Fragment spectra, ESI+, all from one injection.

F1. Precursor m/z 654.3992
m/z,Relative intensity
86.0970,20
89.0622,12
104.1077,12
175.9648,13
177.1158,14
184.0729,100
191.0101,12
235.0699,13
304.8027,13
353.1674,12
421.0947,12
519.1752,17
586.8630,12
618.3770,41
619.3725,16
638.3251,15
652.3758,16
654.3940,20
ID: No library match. Formula: undetermined. Mass differences fit 2 H2O to 618.3770. tR 8.3 min.

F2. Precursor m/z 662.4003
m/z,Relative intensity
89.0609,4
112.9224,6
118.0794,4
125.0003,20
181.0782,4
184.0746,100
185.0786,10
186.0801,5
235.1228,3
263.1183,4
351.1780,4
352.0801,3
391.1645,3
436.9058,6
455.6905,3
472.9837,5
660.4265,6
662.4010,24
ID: Ion formula probably C33H61NO10P+. A better scan would help confirm this. tR 9.1 min.

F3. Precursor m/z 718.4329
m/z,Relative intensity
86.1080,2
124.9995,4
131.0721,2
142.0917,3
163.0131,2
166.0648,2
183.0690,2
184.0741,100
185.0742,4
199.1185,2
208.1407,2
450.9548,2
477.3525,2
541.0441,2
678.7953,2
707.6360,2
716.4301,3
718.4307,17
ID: A weak lead: PC 28:4;O3, C36H64NO11P, [M+H]+. A better scan would help confirm this. tR 9.1 min.
Assigned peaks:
124.9995: C2H6O4P+
184.0741: C5H15NO4P+
718.4307: precursor

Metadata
Organism: Mus musculus
Acquired on: maXis 4G
Preparation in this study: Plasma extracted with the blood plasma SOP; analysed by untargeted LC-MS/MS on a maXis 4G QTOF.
Group: germ-free mouse
Title: Nobel twin study blood plasma
